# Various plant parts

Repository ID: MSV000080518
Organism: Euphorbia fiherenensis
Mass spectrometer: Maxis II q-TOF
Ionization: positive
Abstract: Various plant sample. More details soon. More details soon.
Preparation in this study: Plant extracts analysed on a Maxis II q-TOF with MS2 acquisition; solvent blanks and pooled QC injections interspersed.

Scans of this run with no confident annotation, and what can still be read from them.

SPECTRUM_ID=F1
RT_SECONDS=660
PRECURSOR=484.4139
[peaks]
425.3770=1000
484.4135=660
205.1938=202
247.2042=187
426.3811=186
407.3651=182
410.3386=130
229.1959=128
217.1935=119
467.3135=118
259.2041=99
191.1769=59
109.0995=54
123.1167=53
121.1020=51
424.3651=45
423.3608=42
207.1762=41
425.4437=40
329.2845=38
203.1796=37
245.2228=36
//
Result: Best ion formula, uncertain: C32H54NO2+.
Annotated peaks: m/z 484.4135 precursor; m/z 425.3770 C30H49O+ (C2H5NO lost); m/z 423.3608 C30H47O+ (C2H7NO lost); m/z 410.3386 C28H44NO+ (C4H10O lost); m/z 407.3651 C30H47+ (C2H7NO2 lost); m/z 259.2041 C18H27O+; m/z 247.2042 C17H27O+; m/z 229.1959 C17H25+; m/z 217.1935 C16H25+; m/z 207.1762 C14H23O+; m/z 205.1938 C15H25+; m/z 109.0995 C8H13+

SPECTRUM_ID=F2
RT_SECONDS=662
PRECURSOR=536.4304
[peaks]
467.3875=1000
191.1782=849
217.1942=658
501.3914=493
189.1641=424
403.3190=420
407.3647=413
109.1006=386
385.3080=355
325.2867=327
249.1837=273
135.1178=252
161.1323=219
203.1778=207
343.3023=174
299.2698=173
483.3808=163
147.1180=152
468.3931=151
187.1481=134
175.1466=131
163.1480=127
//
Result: The ion is C32H58NO5+. Class: Prenol lipids.
Annotated peaks: m/z 501.3914 C32H53O4+ (H2O + NH3 lost); m/z 483.3808 C32H51O3+ (2 H2O + NH3 lost); m/z 407.3647 C30H47+; m/z 403.3190 C26H43O3+; m/z 343.3023 C24H39O+; m/z 299.2698 C22H35+; m/z 249.1837 C16H25O2+; m/z 217.1942 C16H25+; m/z 187.1481 C14H19+; m/z 175.1466 C13H19+; m/z 147.1180 C11H15+; m/z 109.1006 C8H13+

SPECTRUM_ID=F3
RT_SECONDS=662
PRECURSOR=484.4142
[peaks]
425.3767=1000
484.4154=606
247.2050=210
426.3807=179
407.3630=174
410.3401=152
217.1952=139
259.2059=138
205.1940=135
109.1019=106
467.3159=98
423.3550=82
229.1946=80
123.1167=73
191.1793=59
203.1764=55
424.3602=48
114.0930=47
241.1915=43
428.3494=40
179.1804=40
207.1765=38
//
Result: Best ion formula, uncertain: C32H54NO2+.
Annotated peaks: m/z 484.4154 precursor; m/z 425.3767 C30H49O+ (C2H5NO lost); m/z 424.3602 C29H46NO+ (C3H8O lost); m/z 410.3401 C28H44NO+ (C4H10O lost); m/z 407.3630 C30H47+ (C2H7NO2 lost); m/z 259.2059 C18H27O+; m/z 247.2050 C17H27O+; m/z 229.1946 C17H25+; m/z 217.1952 C16H25+; m/z 205.1940 C15H25+; m/z 114.0930 C6H12NO+; m/z 109.1019 C8H13+

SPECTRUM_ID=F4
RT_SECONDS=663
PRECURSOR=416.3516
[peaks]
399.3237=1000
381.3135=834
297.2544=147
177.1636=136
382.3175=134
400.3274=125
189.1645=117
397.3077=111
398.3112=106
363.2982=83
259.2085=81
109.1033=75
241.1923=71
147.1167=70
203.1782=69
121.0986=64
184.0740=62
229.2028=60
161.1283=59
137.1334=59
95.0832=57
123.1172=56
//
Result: Likely formula C27H42O2 ([M+NH4]+, ion C27H46NO2+).
Annotated peaks: m/z 399.3237 C27H43O2+ (NH3 lost); m/z 381.3135 C27H41O+ (H2O + NH3 lost); m/z 297.2544 C22H33+; m/z 241.1923 C18H25+; m/z 147.1167 C11H15+; m/z 137.1334 C10H17+

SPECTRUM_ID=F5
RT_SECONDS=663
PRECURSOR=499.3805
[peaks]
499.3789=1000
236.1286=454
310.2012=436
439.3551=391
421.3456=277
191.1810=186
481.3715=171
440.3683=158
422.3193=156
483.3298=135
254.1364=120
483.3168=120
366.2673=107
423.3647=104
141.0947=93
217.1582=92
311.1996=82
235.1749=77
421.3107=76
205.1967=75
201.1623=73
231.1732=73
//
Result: Best ion formula, uncertain: C32H51O4+.

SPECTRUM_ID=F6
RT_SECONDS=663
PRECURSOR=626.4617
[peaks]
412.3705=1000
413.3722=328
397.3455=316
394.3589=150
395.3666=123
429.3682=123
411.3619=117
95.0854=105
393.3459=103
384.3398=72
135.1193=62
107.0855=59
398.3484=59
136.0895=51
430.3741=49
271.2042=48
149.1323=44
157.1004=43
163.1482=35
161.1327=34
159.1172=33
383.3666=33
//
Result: Likely formula C35H60O8 ([M+NH4]+, ion C35H64NO8+).
Annotated peaks: m/z 429.3682 C29H49O2+; m/z 271.2042 C19H27O+; m/z 157.1004 C12H13+; m/z 107.0855 C8H11+; m/z 95.0854 C7H11+

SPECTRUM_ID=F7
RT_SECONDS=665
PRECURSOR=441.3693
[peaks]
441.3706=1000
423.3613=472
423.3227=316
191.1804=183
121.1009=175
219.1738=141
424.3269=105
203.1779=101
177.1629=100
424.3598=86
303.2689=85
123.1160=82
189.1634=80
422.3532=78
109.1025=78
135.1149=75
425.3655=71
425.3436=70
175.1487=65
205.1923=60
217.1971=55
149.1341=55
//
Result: Likely formula C30H48O2 ([M+H]+, ion C30H49O2+).
Annotated peaks: m/z 441.3706 precursor; m/z 425.3436 C29H45O2+ (CH4 lost); m/z 423.3613 C30H47O+ (H2O lost); m/z 303.2689 C21H35O+; m/z 219.1738 C15H23O+; m/z 217.1971 C16H25+; m/z 205.1923 C15H25+; m/z 175.1487 C13H19+; m/z 109.1025 C8H13+

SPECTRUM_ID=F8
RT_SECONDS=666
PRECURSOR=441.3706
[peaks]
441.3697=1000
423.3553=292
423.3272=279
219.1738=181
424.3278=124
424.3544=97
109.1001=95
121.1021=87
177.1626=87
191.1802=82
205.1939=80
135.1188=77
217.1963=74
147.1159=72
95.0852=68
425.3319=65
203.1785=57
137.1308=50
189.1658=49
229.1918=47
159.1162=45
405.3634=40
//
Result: Likely formula C30H48O2 ([M+H]+, ion C30H49O2+). Class: Prenol lipids.
Annotated peaks: m/z 441.3697 precursor; m/z 219.1738 C15H23O+; m/z 217.1963 C16H25+; m/z 205.1939 C15H25+; m/z 159.1162 C12H15+; m/z 147.1159 C11H15+; m/z 137.1308 C10H17+; m/z 109.1001 C8H13+; m/z 95.0852 C7H11+

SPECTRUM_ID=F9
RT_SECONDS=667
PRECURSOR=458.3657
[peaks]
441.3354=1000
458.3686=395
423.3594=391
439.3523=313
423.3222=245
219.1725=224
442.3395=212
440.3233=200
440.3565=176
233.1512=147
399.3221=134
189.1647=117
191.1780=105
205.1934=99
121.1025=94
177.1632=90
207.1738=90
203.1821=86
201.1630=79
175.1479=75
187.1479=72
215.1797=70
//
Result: Likely formula C29H44O3 ([M+NH4]+, ion C29H48NO3+). Class: Prenol lipids. A better scan would help confirm this.
Annotated peaks: m/z 441.3354 C29H45O3+ (NH3 lost); m/z 440.3565 C29H46NO2+ (H2O lost); m/z 423.3222 C29H43O2+ (H2O + NH3 lost); m/z 399.3221 C27H43O2+ (C2H5NO lost); m/z 233.1512 C15H21O2+; m/z 219.1725 C15H23O+; m/z 215.1797 C16H23+; m/z 207.1738 C14H23O+; m/z 205.1934 C15H25+; m/z 201.1630 C15H21+; m/z 187.1479 C14H19+; m/z 175.1479 C13H19+

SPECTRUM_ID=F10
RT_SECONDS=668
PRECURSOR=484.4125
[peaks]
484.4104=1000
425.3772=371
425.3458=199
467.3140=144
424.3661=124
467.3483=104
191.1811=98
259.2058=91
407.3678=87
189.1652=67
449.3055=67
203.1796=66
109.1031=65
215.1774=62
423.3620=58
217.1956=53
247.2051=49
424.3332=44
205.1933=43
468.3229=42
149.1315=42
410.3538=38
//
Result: Best ion formula, uncertain: C32H54NO2+. This ion alone may not settle the call.
Annotated peaks: m/z 484.4104 precursor; m/z 425.3772 C30H49O+ (C2H5NO lost); m/z 423.3620 C30H47O+ (C2H7NO lost); m/z 407.3678 C30H47+ (C2H7NO2 lost); m/z 259.2058 C18H27O+; m/z 247.2051 C17H27O+; m/z 217.1956 C16H25+; m/z 215.1774 C16H23+; m/z 205.1933 C15H25+

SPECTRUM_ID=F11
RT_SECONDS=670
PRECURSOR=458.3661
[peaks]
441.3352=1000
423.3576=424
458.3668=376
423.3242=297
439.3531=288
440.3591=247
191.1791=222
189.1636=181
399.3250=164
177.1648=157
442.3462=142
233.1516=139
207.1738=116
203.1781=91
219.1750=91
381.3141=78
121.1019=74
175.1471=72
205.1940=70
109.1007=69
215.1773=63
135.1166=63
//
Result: Likely formula C29H44O3 ([M+NH4]+, ion C29H48NO3+). Class: Prenol lipids. A better scan would help confirm this.
Annotated peaks: m/z 458.3668 precursor; m/z 441.3352 C29H45O3+ (NH3 lost); m/z 423.3242 C29H43O2+ (H2O + NH3 lost); m/z 399.3250 C27H43O2+ (C2H5NO lost); m/z 381.3141 C27H41O+ (C2H7NO2 lost); m/z 233.1516 C15H21O2+; m/z 219.1750 C15H23O+; m/z 215.1773 C16H23+; m/z 207.1738 C14H23O+; m/z 205.1940 C15H25+; m/z 175.1471 C13H19+; m/z 109.1007 C8H13+

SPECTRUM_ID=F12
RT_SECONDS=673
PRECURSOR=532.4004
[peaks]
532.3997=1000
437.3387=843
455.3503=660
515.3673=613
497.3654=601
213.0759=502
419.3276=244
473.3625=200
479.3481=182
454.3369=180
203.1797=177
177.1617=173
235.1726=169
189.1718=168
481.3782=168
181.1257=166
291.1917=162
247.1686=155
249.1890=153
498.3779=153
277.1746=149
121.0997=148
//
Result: Best ion formula, uncertain: C32H54NO5+.
Annotated peaks: m/z 532.3997 precursor; m/z 515.3673 C32H51O5+ (NH3 lost); m/z 497.3654 C32H49O4+ (H2O + NH3 lost); m/z 479.3481 C32H47O3+ (2 H2O + NH3 lost); m/z 473.3625 C30H49O4+ (C2H5NO lost); m/z 455.3503 C30H47O3+ (C2H7NO2 lost); m/z 437.3387 C30H45O2+ (C2H9NO3 lost); m/z 419.3276 C30H43O+; m/z 291.1917 C18H27O3+; m/z 247.1686 C16H23O2+; m/z 213.0759 C10H13O5+

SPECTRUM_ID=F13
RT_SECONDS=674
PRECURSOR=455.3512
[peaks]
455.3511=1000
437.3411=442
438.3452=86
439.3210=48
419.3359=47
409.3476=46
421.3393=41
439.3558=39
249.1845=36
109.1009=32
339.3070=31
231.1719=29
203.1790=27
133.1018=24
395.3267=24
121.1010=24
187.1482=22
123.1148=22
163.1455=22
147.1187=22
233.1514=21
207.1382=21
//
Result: Likely formula C30H46O3 ([M+H]+, ion C30H47O3+).
Annotated peaks: m/z 455.3511 precursor; m/z 439.3210 C29H43O3+ (CH4 lost); m/z 437.3411 C30H45O2+ (H2O lost); m/z 409.3476 C29H45O+ (CH2O2 lost); m/z 395.3267 C28H43O+ (C2H4O2 lost); m/z 339.3070 C25H39+; m/z 249.1845 C16H25O2+; m/z 233.1514 C15H21O2+; m/z 231.1719 C16H23O+; m/z 207.1382 C13H19O2+; m/z 187.1482 C14H19+; m/z 133.1018 C10H13+; m/z 109.1009 C8H13+

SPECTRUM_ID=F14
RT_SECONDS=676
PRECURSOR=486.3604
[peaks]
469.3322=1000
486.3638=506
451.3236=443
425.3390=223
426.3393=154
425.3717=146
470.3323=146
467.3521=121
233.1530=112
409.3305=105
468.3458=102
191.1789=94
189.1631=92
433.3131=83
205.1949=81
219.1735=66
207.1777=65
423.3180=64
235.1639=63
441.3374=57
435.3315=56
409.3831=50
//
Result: Losses from the precursor: NH3 to 469.3322, H2O to 468.3458, H2O + NH3 to 451.3236, C2H4O2 to 426.3393. Tentative formulas, best first: C27H52NO4S+ 0.82. The first would be C27H51NO4S as [M+H]+. Assuming C27H52NO4S+: main product ions: 470.3323 C26H48NO4S+, 469.3322 C27H49O4S+, 468.3458 C27H50NO3S+, 451.3236 C27H47O3S+, 441.3374 C26H49O3S+, 433.3131 C27H45O2S+, 426.3393 C25H48NO2S+, 425.3390 C26H49O2S+, 409.3305 C25H45O4+, 233.1530 C15H21O2+, 219.1735 C15H23O+, 205.1949 C15H25+.

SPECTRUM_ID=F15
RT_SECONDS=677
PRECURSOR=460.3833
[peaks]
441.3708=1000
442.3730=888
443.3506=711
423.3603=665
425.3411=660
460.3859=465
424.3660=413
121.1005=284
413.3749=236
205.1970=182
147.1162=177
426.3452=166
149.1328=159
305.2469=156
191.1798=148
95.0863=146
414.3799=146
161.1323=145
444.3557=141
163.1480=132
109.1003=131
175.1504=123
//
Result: Best ion formula, uncertain: C29H50NO3+. Possibly formed in the source.
